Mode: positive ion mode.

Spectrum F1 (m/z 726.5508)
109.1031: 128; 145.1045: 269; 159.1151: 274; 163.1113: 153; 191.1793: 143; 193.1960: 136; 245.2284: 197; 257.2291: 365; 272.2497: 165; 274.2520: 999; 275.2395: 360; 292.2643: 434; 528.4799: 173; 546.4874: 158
C41H76NO9+; most likely C41H75NO9 as [M+H]+. No structure assigned. Likely class: Sphingolipids. Observed at 8.0 min.
Fragment ions: 163.1113 C11H15O+; 191.1793 C14H23+; 193.1960 C14H25+; 272.2497 C20H32+•; 274.2520 C19H32N+; 292.2643 C19H34NO+; 528.4799 C35H62NO2+ loss of C6H14O7; 546.4874 C35H64NO3+ loss of C6H12O6

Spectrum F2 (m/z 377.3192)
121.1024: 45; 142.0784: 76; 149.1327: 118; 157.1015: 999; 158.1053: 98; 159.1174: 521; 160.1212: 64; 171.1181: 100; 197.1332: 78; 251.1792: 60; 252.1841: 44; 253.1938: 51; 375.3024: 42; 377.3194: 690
Best ion formula, uncertain: C28H41+. Observed at 8.1 min.
Fragment ions: 149.1327 C11H17+; 157.1015 C12H13+; 159.1174 C12H15+; 171.1181 C13H15+; 197.1332 C15H17+ loss of C13H24; 251.1792 C19H23+ loss of C9H18; 377.3194 precursor

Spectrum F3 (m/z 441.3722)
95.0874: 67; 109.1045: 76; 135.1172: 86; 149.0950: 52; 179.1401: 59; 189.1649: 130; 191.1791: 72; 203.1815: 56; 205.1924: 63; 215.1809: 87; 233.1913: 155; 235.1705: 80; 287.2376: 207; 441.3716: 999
Likely 11-oxo-alpha-amyrin, CC1CCC2(C)CCC3(C)C(=CC(=O)C4C5(C)CCC(O)C(C)(C)C5CCC43C)C2C1C (C30H48O2, [M+H]+). Likely class: Prenol lipids. Observed at 8.2 min.
Fragment ions: 135.1172 C10H15+; 189.1649 C14H21+; 191.1791 C14H23+; 215.1809 C16H23+; 233.1913 C16H25O+; 235.1705 C15H23O2+; 287.2376 C20H31O+ loss of C10H18O; 441.3716 precursor
Chance of each structure for C30H48O2 [M+H]+: 11-oxo-alpha-amyrin, CC1CCC2(C)CCC3(C)C(=CC(=O)C4C5(C)CCC(O)C(C)(C)C5CCC43C)C2C1C: 0.70; 11-oxo-beta-amyrin, CC1(C)CCC2(C)CCC3(C)C(=CC(=O)C4C5(C)CCC(O)C(C)(C)C5CCC43C)C2C1: 0.16; none of these: 0.14

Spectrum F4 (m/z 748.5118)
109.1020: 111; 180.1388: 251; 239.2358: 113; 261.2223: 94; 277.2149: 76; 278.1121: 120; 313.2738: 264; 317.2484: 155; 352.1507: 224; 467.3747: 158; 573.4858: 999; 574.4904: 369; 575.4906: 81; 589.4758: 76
Best ion formula, uncertain: C39H75NO10P+. Observed at 8.2 min.
Fragment ions: 109.1020 C8H13+; 180.1388 C11H18NO+; 261.2223 C18H29O+; 313.2738 C19H37O3+; 317.2484 C21H33O2+; 352.1507 C14H27NO7P+; 467.3747 C28H51O5+; 573.4858 C37H65O4+ loss of C2H10NO6P; 589.4758 C37H66O3P+ loss of C2H9NO7

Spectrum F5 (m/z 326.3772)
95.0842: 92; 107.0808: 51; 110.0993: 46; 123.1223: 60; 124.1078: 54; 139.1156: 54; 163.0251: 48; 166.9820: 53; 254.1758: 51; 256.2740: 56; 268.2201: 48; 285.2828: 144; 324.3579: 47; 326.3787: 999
Best ion formula, uncertain: C22H48N+. A better scan would help confirm this. Observed at 8.2 min.

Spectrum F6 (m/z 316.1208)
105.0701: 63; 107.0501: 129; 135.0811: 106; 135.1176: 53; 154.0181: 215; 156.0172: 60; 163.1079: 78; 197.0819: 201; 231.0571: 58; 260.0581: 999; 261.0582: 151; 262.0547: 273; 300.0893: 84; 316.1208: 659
Likely Bumetrizole, Cc1cc(-n2nc3ccc(Cl)cc3n2)c(O)c(C(C)(C)C)c1 (C17H18ClN3O, [M+H]+). Likely class: Azoles. Observed at 8.2 min.
Fragment ions: 105.0701 C8H9+; 107.0501 C7H7O+; 135.0811 C9H11O+ loss of C8H8ClN3; 135.1176 C10H15+ loss of C7H4ClN3O; 154.0181 C8H7ClO+•; 231.0571 C14H12ClO+ loss of C3H7N3; 260.0581 C13H11ClN3O+ from *c1cc(C)cc(-n2nc3ccc(Cl)cc3n2)c1O; 300.0893 C16H15ClN3O+ loss of CH4; 316.1208 precursor
Chance of each structure for C17H18ClN3O [M+H]+: Bumetrizole, Cc1cc(-n2nc3ccc(Cl)cc3n2)c(O)c(C(C)(C)C)c1: 0.87; none of these: 0.13

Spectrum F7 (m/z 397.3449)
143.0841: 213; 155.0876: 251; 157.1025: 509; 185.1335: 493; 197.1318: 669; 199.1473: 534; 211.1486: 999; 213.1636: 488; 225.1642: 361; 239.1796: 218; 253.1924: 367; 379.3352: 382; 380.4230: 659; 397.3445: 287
Best ion formula, uncertain: C28H45O+. Another ion of the same compound would help confirm this. Observed at 8.3 min.

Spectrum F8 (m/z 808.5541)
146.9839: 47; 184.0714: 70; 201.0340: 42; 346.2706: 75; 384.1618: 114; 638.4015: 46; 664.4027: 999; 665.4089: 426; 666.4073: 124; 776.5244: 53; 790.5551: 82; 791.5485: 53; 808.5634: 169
A weak lead: HexCer 37:3;O5, C43H79NO11, [M+Na]+. A better scan would help confirm this. Observed at 8.3 min.
Fragment ions: 346.2706 C20H37NNaO2+; 664.4027 C34H59NNaO10+ loss of C9H20O; 808.5634 precursor

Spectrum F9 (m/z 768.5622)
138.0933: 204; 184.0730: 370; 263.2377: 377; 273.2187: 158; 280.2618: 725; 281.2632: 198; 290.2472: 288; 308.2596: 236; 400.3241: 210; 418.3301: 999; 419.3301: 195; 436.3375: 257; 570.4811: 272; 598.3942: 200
No formula scored well. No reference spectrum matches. Observed at 8.3 min.

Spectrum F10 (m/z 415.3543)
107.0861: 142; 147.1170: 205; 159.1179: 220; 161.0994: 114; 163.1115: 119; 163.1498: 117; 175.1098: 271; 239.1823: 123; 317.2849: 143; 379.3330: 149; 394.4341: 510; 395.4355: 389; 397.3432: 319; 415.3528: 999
Mass differences fit 2 H2O to 379.3330. By mass alone: 159.1179 C12H15+, 147.1170 C11H15+, 107.0861 C8H11+. No formula scored well. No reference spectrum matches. Observed at 8.4 min.

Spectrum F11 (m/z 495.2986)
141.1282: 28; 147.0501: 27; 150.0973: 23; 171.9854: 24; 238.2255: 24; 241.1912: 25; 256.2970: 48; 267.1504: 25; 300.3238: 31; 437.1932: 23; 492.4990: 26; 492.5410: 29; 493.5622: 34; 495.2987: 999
Composition C29H45NaO3P+; not identified further. Another ion of the same compound would help confirm this. Observed at 8.5 min.

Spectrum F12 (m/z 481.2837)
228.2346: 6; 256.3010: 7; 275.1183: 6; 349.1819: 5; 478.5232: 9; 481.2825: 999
Composition C28H43NaO3P+; not identified further. Another ion of the same compound would help confirm this. Observed at 8.5 min.

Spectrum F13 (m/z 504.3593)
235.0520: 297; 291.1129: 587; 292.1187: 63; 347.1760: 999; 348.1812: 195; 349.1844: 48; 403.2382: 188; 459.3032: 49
[M+NH4]+ of C30H47O3P; best candidate, uncertain: bis(2,4-ditert-butylphenyl) ethyl phosphite, CCOP(Oc1ccc(C(C)(C)C)cc1C(C)(C)C)Oc1ccc(C(C)(C)C)cc1C(C)(C)C. A better scan would help confirm this. Observed at 8.5 min.
Fragment ions: 235.0520 C12H12O3P+; 347.1760 C20H28O3P+ loss of C10H23N; 403.2382 C24H36O3P+ loss of C6H15N; 459.3032 C28H44O3P+ loss of C2H7N
Chance of each structure for C30H47O3P [M+NH4]+: bis(2,4-ditert-butylphenyl) ethyl phosphite, CCOP(Oc1ccc(C(C)(C)C)cc1C(C)(C)C)Oc1ccc(C(C)(C)C)cc1C(C)(C)C: 0.58; none of these: 0.42

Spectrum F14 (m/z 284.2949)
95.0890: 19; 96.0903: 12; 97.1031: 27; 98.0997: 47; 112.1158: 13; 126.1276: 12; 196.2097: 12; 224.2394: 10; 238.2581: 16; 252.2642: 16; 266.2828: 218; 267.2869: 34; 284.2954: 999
Best ion formula, uncertain: C18H38NO+. A better scan would help confirm this. Observed at 8.5 min.

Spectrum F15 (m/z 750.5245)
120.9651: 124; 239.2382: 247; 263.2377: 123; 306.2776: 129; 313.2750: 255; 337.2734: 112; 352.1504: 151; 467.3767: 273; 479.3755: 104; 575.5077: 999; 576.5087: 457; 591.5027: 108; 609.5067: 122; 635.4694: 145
Composition C39H77NO10P+; not identified further. Likely class: Glycerophospholipids. A better scan would help confirm this. Observed at 8.6 min.
Fragment ions: 239.2382 C16H31O+; 263.2377 C18H31O+; 313.2750 C19H37O3+; 337.2734 C21H37O3+; 352.1504 C18H24O7+•; 479.3755 C29H51O5+; 575.5077 C37H67O4+ loss of C2H10NO6P; 591.5027 C37H67O5+ loss of C2H10NO5P; 609.5067 C37H69O6+ loss of C2H8NO4P

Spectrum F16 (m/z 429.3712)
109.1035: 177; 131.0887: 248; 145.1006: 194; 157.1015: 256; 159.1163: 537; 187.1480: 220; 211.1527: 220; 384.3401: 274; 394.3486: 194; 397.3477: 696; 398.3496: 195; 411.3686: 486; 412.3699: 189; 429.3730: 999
Composition C29H49O2+; not identified further. Observed at 8.6 min.

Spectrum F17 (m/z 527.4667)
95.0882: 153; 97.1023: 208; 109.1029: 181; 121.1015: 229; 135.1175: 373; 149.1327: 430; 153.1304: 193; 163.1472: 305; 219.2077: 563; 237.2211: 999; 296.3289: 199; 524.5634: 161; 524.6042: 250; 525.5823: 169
By mass alone: 149.1327 C11H17+, 135.1175 C10H15+, 121.1015 C9H13+. No formula scored well. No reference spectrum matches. Observed at 8.7 min.

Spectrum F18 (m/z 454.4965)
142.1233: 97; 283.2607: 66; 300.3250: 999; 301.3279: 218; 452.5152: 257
Best ion formula, uncertain: C30H64NO+. Observed at 8.7 min.
Fragment ions: 300.3250 C19H42NO+ loss of C11H22

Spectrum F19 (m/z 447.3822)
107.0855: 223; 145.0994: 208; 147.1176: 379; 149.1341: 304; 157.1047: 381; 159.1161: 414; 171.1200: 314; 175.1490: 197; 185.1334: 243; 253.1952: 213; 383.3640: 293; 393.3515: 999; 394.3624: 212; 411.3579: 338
Best ion formula, uncertain: C29H51O3+. Another ion of the same compound would help confirm this. Observed at 8.7 min.

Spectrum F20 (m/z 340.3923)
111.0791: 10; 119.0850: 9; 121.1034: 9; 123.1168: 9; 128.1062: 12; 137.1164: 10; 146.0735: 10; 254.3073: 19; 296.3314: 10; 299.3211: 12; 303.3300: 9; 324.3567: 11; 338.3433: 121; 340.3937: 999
By mass alone: 123.1168 C9H15+, 119.0850 C9H11+. No formula scored well. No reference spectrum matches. Observed at 8.8 min.

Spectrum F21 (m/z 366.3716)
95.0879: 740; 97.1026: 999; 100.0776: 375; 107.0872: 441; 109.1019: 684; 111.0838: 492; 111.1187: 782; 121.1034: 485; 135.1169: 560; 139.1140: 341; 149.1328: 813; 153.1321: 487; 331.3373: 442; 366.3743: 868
Best ion formula, uncertain: C24H48NO+. A better scan would help confirm this. Much of the strong signal is not assigned to this ion. Observed at 8.9 min.

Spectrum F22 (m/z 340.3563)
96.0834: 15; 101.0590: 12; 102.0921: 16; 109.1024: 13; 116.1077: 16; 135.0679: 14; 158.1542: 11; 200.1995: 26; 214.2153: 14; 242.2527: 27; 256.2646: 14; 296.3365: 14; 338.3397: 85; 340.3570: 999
Composition C22H46NO+; not identified further. A better scan would help confirm this. Observed at 8.9 min.

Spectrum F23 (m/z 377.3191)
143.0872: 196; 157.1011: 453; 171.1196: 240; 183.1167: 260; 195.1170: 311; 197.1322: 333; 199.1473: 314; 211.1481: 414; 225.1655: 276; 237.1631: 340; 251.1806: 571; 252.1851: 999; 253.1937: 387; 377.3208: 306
Best ion formula, uncertain: C28H41+. Observed at 9.0 min.

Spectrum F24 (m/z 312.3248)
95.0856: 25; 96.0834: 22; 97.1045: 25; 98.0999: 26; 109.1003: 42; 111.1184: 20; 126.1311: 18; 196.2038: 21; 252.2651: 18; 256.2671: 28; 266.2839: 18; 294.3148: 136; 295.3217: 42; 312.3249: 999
C20H42NO+; most likely C20H41NO as [M+H]+. No structure assigned. Observed at 9.0 min.

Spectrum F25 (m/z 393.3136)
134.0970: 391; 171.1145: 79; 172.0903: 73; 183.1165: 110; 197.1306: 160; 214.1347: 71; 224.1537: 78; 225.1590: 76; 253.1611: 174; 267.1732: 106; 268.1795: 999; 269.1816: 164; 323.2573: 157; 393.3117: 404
Best ion formula, uncertain: C28H41O+. A better scan would help confirm this. Much of the strong signal is not assigned to this ion. Observed at 9.0 min.

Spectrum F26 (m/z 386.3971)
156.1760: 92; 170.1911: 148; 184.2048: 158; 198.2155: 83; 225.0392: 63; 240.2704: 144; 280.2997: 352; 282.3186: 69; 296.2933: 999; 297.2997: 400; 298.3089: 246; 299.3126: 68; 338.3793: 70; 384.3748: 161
Best ion formula, uncertain: C24H52NO2+. A better scan would help confirm this. Much of the strong signal is not assigned to this ion. Observed at 9.0 min.

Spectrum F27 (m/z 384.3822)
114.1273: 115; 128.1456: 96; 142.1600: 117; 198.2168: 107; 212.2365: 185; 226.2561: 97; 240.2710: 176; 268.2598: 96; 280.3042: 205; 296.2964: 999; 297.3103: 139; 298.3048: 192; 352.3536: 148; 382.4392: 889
Composition C24H50NO2+; not identified further. A better scan would help confirm this. Observed at 9.0 min.

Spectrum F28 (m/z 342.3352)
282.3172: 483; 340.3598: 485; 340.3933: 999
C21H44NO2+; most likely C21H43NO2 as [M+H]+. No structure assigned. Much of the strong signal is not assigned to this ion. Observed at 9.0 min.

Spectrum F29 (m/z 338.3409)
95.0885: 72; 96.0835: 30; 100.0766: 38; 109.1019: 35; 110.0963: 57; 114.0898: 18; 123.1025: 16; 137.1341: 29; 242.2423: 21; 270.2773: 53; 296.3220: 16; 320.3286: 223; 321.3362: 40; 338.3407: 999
Composition C22H44NO+; not identified further. A better scan would help confirm this. Observed at 9.1 min.

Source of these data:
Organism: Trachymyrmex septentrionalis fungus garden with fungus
MS platform: maXis
Extract: dichloromethane-methanol 2:1
Material: fungus garden
Method: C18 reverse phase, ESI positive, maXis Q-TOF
Strain: JKS1884
Title: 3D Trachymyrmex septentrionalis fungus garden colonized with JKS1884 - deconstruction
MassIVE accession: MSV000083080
